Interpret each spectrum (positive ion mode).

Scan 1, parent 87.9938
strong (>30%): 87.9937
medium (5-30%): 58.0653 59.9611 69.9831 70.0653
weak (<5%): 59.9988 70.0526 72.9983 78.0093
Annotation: Mass differences fit H2O to 69.9831. No formula scored well. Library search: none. RT 71 s.

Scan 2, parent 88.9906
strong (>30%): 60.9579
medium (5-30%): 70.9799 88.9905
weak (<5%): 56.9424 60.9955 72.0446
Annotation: Reads as inorganic or metal-containing ion. Estimated probability 0.80. RT 71 s.

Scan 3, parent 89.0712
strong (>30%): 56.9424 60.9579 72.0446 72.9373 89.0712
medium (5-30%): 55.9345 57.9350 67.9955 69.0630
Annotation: Reads as inorganic or metal-containing ion. Estimated probability 0.80. RT 35 s.

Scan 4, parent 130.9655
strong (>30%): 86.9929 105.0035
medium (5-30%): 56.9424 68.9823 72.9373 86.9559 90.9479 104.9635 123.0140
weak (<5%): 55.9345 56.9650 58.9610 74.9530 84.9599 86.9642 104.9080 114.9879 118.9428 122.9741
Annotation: Reads as inorganic or metal-containing ion. Estimated probability 0.80. RT 70 s.

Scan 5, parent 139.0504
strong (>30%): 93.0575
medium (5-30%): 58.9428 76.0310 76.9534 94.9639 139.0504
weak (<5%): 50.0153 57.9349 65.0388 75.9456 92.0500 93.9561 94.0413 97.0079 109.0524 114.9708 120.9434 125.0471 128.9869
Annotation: Ion C6H7N2O2+, likely [M+H]+ of C6H6N2O2; structure open. RT 57 s.

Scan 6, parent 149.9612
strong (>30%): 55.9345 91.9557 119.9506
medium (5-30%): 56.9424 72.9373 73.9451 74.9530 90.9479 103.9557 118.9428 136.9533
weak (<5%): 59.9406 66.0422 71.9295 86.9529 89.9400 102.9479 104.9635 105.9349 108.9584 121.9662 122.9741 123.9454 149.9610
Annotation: Reads as inorganic or metal-containing ion. Estimated probability 0.80. RT 58 s.

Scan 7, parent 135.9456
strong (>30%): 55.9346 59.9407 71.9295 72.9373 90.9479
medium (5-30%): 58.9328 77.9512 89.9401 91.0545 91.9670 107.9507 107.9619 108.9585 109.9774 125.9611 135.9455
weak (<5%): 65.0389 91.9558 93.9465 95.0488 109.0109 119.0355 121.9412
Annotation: Reads as inorganic or metal-containing ion. Estimated probability 0.80. RT 39 s.

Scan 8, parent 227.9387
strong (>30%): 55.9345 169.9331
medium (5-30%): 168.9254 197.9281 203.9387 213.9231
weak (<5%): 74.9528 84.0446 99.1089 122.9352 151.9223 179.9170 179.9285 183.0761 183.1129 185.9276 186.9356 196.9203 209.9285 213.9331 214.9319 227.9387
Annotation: Reads as inorganic or metal-containing ion. Estimated probability 0.80. RT 40 s.

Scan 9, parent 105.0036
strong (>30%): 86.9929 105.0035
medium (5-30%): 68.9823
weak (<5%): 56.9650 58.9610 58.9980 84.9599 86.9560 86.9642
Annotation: Probably not a sample metabolite as such: magnesium adduct ion, MgCH5O4+. Estimated probability 0.92. RT 71 s.

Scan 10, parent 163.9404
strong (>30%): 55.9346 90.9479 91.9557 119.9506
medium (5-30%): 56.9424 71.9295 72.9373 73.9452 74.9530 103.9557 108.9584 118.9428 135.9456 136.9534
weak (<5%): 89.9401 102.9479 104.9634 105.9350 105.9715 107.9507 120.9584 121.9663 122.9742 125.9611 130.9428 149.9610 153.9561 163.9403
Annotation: Reads as inorganic or metal-containing ion. Estimated probability 0.80. RT 35 s.

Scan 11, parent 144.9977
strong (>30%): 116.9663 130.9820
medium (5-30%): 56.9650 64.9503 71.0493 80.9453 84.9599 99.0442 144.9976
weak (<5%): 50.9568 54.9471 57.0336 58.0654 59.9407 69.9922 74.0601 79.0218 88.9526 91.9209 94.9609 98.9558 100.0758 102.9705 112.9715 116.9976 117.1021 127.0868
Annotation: Reads as inorganic or metal-containing ion. Estimated probability 0.80. RT 38 s.

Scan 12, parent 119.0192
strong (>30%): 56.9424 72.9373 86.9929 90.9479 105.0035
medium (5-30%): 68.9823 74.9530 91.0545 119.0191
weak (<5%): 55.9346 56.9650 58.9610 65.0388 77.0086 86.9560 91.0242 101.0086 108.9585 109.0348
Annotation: Reads as inorganic or metal-containing ion. Estimated probability 0.80. RT 69 s.

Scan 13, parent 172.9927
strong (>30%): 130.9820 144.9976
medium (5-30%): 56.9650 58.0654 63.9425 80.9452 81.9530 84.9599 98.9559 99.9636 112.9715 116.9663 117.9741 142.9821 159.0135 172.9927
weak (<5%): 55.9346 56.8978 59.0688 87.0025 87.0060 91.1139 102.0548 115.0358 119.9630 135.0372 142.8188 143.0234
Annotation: Reads as inorganic or metal-containing ion. Estimated probability 0.80. RT 58 s.

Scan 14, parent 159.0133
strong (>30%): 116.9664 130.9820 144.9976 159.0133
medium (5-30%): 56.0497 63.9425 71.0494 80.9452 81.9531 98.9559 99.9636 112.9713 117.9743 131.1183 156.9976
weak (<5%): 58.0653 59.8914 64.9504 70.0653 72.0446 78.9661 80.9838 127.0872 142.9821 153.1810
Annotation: Reads as inorganic or metal-containing ion. Estimated probability 0.80. RT 37 s.

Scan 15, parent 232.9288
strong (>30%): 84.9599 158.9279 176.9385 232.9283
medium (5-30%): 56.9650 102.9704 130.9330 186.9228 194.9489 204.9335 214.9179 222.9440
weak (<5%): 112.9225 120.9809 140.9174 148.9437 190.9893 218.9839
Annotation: Reads as inorganic or metal-containing ion. Estimated probability 0.80. RT 70 s.

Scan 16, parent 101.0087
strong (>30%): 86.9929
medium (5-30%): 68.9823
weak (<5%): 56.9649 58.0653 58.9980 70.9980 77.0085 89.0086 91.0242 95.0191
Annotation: Probably not a sample metabolite as such: magnesium adduct ion, MgC2H5O3+. Estimated probability 0.97. RT 71 s.

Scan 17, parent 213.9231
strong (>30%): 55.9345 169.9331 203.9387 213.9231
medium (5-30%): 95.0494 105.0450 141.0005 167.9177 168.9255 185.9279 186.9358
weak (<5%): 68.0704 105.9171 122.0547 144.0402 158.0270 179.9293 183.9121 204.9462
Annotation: Reads as inorganic or metal-containing ion. Estimated probability 0.80. RT 60 s.

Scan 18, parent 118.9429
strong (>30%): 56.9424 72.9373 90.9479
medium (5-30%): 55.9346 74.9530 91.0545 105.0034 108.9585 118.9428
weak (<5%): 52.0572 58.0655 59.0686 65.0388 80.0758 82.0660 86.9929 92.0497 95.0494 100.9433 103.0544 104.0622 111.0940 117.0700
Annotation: Reads as inorganic or metal-containing ion. Estimated probability 0.80. RT 50 s.

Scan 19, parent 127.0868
strong (>30%): 56.0497 [C3H6N+ (loss of C3H5NO)] 84.0810 [C5H10N+ (loss of HNCO)] 127.0867 [precursor]
medium (5-30%): 57.0701 [C4H9+ (loss of C2H2N2O)] 67.0544 [C5H7+ (loss of CH4N2O)] 80.9453 116.9663
weak (<5%): 52.8980 53.0388 57.0885 64.9504 67.0283 68.9672 72.0445 81.0338 81.0449 82.0287 82.0653 85.0512 90.9038 97.0080 97.0400 98.9421 98.9558 99.0035 100.8797 109.0286 115.8803
Annotation: Ion C6H11N2O+, likely [M+H]+ of C6H10N2O; structure open. Estimated probability 0.89. RT 51 s.
Structure candidates for C6H10N2O [M+H]+, most likely first: 0.14 C=CC1NC(=O)NC1C (in silico) | 0.10 4-ethyl-5,6-dihydro-1H-pyrimidin-2-one, CCC1=NC(=O)NCC1 | 0.06 5-ethyl-3,4-dihydro-1H-pyrimidin-2-one, CCC1=CNC(=O)NC1 | 0.04 5-ethyl-4-methyl-1,3-oxazol-2-amine, CCc1oc(N)nc1C | 0.04 4-ethyl-5-methyl-1,3-oxazol-2-amine, CCc1nc(N)oc1C | 0.62 other

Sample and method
Organism or sample type: Mus musculus
Mass spectrometer: Orbitrap ID-X
Preparation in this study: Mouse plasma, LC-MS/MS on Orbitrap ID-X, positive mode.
Method: positive mode, Orbitrap ID-X
Material: plasma
Treatment: untreated control
Project: Snake Metabolomics bothrops Daboia
